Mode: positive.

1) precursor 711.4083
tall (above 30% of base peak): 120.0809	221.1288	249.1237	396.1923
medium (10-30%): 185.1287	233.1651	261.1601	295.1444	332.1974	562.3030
Fragments with one fitting formula: 120.0809 C8H10N+. No confident formula. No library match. Retention time: 5.3 min.

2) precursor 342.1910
tall (above 30% of base peak): 111.0442 [C6H7O2+]	146.0813 [C6H12NO3+]	183.1494	197.1174 [C11H17O3+]	239.1281 [C13H19O4+]	289.1438 [C17H21O4+ (loss of 2 H2O + NH3)]	342.1917 [C17H28NO6+ precursor]
medium (10-30%): 130.0653 [C9H8N+]	211.1443	251.1282 [C14H19O4+ (loss of C3H9NO2)]
Ion formula probably C17H28NO6+. (p = 0.81). Retention time: 3.6 min.

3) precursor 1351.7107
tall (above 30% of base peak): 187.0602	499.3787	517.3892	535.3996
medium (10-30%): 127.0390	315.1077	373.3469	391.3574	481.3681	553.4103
Fragments with one fitting formula: 127.0390 C6H7O3+. No confident formula. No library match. Retention time: 5.4 min.

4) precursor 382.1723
tall (above 30% of base peak): 111.0442 [C6H7O2+]	152.0569 [C5H6N5O+]
medium (10-30%): 128.1071 [C7H14NO+]
short (below 10%): 101.0599 [C5H9O2+]	129.0548 [C6H9O3+]	153.0601	166.0866	231.1230 [C11H19O5+]	321.1813	322.1849
Ion formula probably C16H24N5O6+. (p = 0.53). Retention time: 3.0 min.

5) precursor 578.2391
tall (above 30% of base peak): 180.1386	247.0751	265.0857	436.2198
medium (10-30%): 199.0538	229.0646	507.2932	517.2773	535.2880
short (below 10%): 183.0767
No confident formula. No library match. Retention time: 3.0 min.

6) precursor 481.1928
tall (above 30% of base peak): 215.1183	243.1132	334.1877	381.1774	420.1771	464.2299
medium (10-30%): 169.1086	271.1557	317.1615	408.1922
Fragments with one fitting formula: 169.1086 C7H13N4O+. Tentative formulas, best first: C21H29N4O9+ (score 0.18, explains 75%). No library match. Retention time: 2.8 min.

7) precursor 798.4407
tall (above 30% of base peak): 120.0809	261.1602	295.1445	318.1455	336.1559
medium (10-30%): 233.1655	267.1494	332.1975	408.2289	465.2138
Fragments with one fitting formula: 120.0809 C8H10N+. No confident formula. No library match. Retention time: 5.1 min.

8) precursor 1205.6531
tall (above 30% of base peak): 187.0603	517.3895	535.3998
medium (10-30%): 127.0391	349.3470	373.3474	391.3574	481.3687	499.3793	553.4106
Fragments with one fitting formula: 127.0391 C6H7O3+. No confident formula. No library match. Retention time: 5.4 min.

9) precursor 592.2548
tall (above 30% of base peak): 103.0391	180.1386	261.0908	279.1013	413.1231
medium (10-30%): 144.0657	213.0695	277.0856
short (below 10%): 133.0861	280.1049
Fragments with one fitting formula: 144.0657 C6H10NO3+, 133.0861 C6H13O3+, 103.0391 C4H7O3+. No confident formula. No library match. Retention time: 3.0 min.

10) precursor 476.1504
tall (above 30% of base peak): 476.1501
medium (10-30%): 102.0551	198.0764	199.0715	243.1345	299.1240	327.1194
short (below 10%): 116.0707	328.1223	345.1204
Fragments with one fitting formula: 116.0707 C5H10NO2+, 102.0551 C4H8NO2+. No confident formula. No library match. Retention time: 2.5 min.

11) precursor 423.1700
tall (above 30% of base peak): 132.0809 [C9H10N+]	187.0868 [C11H11N2O+]	246.1241 [C13H16N3O2+]	274.1190 [C14H16N3O3+]
medium (10-30%): 115.0503 [C4H7N2O2+]
short (below 10%): 116.0708 [C5H10NO2+]	120.0809 [C8H10N+]	159.0917 [C10H11N2+]	229.0980 [C13H13N2O2+]	247.1284
[M+H]+ of C19H26N4O5S; a weak lead is CSCCC(NC(=O)C(Cc1c[nH]c2ccccc12)NC(=O)C(N)CO)C(=O)O or something close to it. (p = 0.52). Retention time: 2.8 min.
Chance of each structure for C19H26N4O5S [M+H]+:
0.42 CSCCC(NC(=O)C(Cc1c[nH]c2ccccc12)NC(=O)C(N)CO)C(=O)O
0.58 not listed

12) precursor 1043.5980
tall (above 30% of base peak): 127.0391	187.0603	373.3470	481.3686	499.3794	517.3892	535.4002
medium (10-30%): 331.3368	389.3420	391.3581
Fragments with one fitting formula: 127.0391 C6H7O3+. No confident formula. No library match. Retention time: 5.4 min.

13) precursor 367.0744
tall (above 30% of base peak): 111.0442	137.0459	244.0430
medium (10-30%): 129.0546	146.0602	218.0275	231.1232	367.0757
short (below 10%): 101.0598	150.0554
Fragments with one fitting formula: 137.0459 C5H5N4O+, 129.0546 C6H9O3+, 111.0442 C6H7O2+, 101.0598 C5H9O2+. Tentative formulas, best first: C11H19N4O6S2+ (score 0.12, explains 89%). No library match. Retention time: 3.2 min.

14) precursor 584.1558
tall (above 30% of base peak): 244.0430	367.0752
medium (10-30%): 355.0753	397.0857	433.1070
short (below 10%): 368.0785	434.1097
No confident formula. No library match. Retention time: 3.2 min.

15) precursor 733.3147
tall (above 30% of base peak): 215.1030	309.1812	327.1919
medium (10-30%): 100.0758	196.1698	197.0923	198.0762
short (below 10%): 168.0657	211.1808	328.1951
Fragments with one fitting formula: 168.0657 C8H10NO3+, 100.0758 C5H10NO+. Tentative formulas, best first: C31H49N4O16+ (score 0.23, explains 98%). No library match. Retention time: 3.8 min.

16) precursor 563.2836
tall (above 30% of base peak): 420.2247 [C23H31N3NaO3+]	519.2932 [C28H40N4NaO4+ (loss of CO2)]
medium (10-30%): 244.1085 [C13H14N3O2+]	392.2292 [C19H33N2NaO5+•]	402.2141 [C23H29N3NaO2+]	421.2278	491.2984 [C27H40N4NaO3+ (loss of C2O3)]	501.2827 [C28H38N4NaO3+ (loss of CH2O3)]	520.2966
short (below 10%): 174.0916 [C11H12NO+]
Ion formula probably C29H40N4NaO6+. Another ion of the same compound would help confirm this. (p = 0.82). Retention time: 3.2 min.

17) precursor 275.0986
tall (above 30% of base peak): 134.0813 [C5H12NO3+]	193.9302	258.0724 [C9H12N3O6+ (loss of NH3)]	275.0990 [C9H15N4O6+ precursor]
medium (10-30%): 143.0566 [C4H7N4O2+]	155.0565 [C5H7N4O2+]	211.9409	214.0823 [C8H12N3O4+ (loss of CH3NO2)]	215.0664 [C8H11N2O5+ (loss of CH4N2O)]	232.0931 [C8H14N3O5+ (loss of HNCO)]
Ion formula probably C9H15N4O6+. (p = 0.57). Retention time: 3.2 min.

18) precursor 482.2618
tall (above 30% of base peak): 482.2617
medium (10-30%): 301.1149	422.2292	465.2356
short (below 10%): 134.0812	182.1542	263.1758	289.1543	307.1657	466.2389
Precursor loses NH3 to 465.2356. Fragments with one fitting formula: 134.0812 C5H12NO3+. No confident formula. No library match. Retention time: 4.3 min.

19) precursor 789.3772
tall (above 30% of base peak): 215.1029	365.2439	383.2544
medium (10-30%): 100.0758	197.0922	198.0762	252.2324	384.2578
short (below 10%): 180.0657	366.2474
Fragments with one fitting formula: 100.0758 C5H10NO+. No confident formula. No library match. Retention time: 5.5 min.

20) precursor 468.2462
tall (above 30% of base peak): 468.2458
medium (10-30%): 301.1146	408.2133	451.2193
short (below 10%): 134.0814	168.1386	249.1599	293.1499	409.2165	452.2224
Ion formula probably C24H35N3NaO5+. Another ion of the same compound would help confirm this. Retention time: 3.7 min.

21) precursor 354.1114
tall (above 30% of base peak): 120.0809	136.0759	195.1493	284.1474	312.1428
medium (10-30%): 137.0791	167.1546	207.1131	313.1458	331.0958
Fragments with one fitting formula: 136.0759 C8H10NO+, 120.0809 C8H10N+. No confident formula. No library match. Retention time: 3.0 min.

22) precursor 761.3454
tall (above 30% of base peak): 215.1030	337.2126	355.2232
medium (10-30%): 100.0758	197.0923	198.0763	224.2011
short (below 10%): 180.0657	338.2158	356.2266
Fragments with one fitting formula: 100.0758 C5H10NO+. No confident formula. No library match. Retention time: 4.7 min.

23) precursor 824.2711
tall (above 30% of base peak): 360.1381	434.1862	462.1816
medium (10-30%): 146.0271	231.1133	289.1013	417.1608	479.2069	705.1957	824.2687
No confident formula. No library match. Retention time: 2.7 min.

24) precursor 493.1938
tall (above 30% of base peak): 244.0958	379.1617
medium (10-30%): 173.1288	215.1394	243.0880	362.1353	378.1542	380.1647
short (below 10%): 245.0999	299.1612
Fragments with one fitting formula: 173.1288 C8H17N2O2+. Tentative formulas, best first: C23H33N4O4S2+ (score 0.10, explains 100%). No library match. Retention time: 2.6 min.

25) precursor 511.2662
tall (above 30% of base peak): 511.2670 [C26H35N6O5+ precursor]
medium (10-30%): 476.2297 [C26H30N5O4+ (loss of H2O + NH3)]
short (below 10%): 116.0706 [C5H10NO2+]	135.0915 [C8H11N2+]	185.1286 [C9H17N2O2+]	213.1238 [C10H17N2O3+]	215.1182 [C13H15N2O+]	243.1133 [C14H15N2O2+]	265.1187 [C13H17N2O4+]	364.1978 [C17H26N5O4+]
Ion formula probably C26H35N6O5+. (p = 0.80). Retention time: 3.2 min.

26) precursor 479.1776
tall (above 30% of base peak): 244.0958 [C12H12N4O2+•]	378.1538	379.1616 [C17H23N4O6+]
medium (10-30%): 243.0880 [C12H11N4O2+]	362.1350 [C17H20N3O6+]
short (below 10%): 245.1009	380.1649
Ion formula probably C21H27N4O9+. (p = 0.50). Retention time: 2.6 min.

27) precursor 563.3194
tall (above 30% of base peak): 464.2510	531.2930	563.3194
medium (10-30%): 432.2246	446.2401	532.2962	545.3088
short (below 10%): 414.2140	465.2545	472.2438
Precursor loses H2O to 545.3088, CH4O to 531.2930. No confident formula. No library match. Retention time: 3.5 min.

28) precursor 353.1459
tall (above 30% of base peak): 111.0442 [C6H7O2+]	137.0460 [C5H5N4O+]
medium (10-30%): 101.0599 [C5H9O2+]	129.0547 [C6H9O3+]	217.1074 [C10H17O5+]
short (below 10%): 112.0476	167.1545	195.1495 [C11H19N2O+]	199.0966	223.1445 [C12H19N2O2+]
Ion formula probably C15H21N4O6+. (p = 0.62). Retention time: 2.7 min.

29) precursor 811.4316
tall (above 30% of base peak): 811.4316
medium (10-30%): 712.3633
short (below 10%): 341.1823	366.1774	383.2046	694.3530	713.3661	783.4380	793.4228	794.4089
Precursor loses H2O to 793.4228, CO to 783.4380. No confident formula. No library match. Retention time: 2.6 min.

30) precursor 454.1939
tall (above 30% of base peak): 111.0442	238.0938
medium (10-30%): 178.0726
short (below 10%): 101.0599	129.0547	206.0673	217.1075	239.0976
Fragments with one fitting formula: 129.0547 C6H9O3+, 111.0442 C6H7O2+, 101.0599 C5H9O2+. No confident formula. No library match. Retention time: 3.8 min.

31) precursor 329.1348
tall (above 30% of base peak): 111.0442 [C6H7O2+]
medium (10-30%): 113.0347 [C4H5N2O2+]	158.0967 [C11H12N+]	215.1395 [C10H19N2O3+]	217.1075 [C10H17O5+]
short (below 10%): 101.0599 [C5H9O2+]	129.0548 [C6H9O3+]	169.1338 [C9H17N2O+]	171.0767 [C7H11N2O3+]	197.1287 [C10H17N2O2+]
Ion formula probably C14H21N2O7+. (p = 0.56). Retention time: 3.0 min.

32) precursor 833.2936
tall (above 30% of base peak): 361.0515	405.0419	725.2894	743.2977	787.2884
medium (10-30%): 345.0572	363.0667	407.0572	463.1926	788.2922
Precursor loses CH2O2 to 787.2884. No confident formula. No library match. Retention time: 5.6 min.

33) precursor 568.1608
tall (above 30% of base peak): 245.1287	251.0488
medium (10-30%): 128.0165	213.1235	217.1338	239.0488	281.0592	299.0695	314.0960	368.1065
No confident formula. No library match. Retention time: 2.7 min.

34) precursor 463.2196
tall (above 30% of base peak): 136.0759 [C8H10NO+]	182.0815 [C9H12NO3+]	211.1080 [C10H15N2O3+]
medium (10-30%): 165.0549 [C9H9O3+]	253.1186 [C12H17N2O4+]	282.1453 [C13H20N3O4+]
short (below 10%): 169.0976	183.0848	212.1118	254.1507 [C12H20N3O3+]
Ion formula probably C22H31N4O7+. (p = 0.56). Retention time: 2.8 min.

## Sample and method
Source: Chryseobacterium sp. YR221
Instrument: Q Exactive
Method: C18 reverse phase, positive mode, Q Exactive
Material: culture supernatant
Strain: Chryseobacterium sp. YR221
Medium: R2A
Extract: methanol-water (1:1)
Dataset: Populus trees 153 microbial isolates
Keywords: Populus tree, Plant-microbiome
Accession: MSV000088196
